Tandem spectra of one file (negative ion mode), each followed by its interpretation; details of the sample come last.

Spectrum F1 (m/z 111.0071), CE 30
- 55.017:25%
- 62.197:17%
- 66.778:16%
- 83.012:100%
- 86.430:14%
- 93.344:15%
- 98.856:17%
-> Ion C5H3O3-, likely [M-H]- of C5H4O3; structure open. Retention time: 5.0 min.
Possible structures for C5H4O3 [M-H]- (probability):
  3-hydroxy-2H-pyran-2-one, O=c1occcc1O: 0.08
  3-Hydroxy-4H-pyran-4-one, O=c1ccocc1O: 0.03
  not listed: 0.89
Fragment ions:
  83.012: C4H3O2- (CO lost)
  55.017: C3H3O- (C2O2 lost)

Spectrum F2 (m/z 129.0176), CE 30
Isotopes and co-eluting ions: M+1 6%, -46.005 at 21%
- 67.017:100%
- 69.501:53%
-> Ion formula C5H5O4-; adduct and structure open. This scan alone may not settle the call. Retention time: 5.0 min.
Fragment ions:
  67.017: C4H3O- (CH2O3 lost)

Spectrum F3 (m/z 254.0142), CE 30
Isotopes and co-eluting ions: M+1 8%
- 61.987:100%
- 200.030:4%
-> Likely inorganic or metal-containing ion. Retention time: 5.0 min.

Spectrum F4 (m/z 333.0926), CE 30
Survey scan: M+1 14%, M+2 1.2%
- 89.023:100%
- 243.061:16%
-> Ion C12H17N2O9-, likely [M-H]- of C12H18N2O9; structure open. This scan alone may not settle the call. Retention time: 5.1 min.
Fragment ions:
  243.061: C9H11N2O6- (C3H6O3 lost)
  89.023: C3H5O3-

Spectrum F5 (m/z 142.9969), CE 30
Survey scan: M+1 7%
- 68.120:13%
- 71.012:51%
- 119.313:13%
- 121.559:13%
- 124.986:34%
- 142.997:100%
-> Best ion formula, uncertain: C5H3O5-. This scan alone may not settle the call. Retention time: 5.1 min.
Fragment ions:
  142.997: C5H3O5- precursor
  71.012: C3H3O2- (C2O3 lost)

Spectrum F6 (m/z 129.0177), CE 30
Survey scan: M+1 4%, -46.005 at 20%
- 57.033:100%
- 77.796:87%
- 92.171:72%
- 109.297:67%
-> Ion formula C5H5O4-; adduct and structure open. This scan alone may not settle the call. Much of the strong signal is not assigned to this ion. Retention time: 5.1 min.

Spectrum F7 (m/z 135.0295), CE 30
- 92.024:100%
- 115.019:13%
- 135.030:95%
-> Best ion formula, uncertain: C5H3N4O-. This scan alone may not settle the call. The spectrum may be mixed. Retention time: 5.1 min.
Fragment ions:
  135.030: C5H3N4O- precursor
  92.024: C4H2N3- (HNCO lost)

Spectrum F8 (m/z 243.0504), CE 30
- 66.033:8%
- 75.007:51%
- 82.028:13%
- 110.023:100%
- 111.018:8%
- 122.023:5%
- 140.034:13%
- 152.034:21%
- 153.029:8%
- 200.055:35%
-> Small ions: 111.018 C4H3N2O2-, 110.023 C5H4NO2-, 75.007 C2H3O3-. The spectrum may be mixed. Retention time: 5.1 min.

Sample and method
Instrument: Thermo Q Exactive Plus Orbitrap
Run type: pooled QC
Method: HILIC, negative mode
This injection: material: Jejunum
Dataset: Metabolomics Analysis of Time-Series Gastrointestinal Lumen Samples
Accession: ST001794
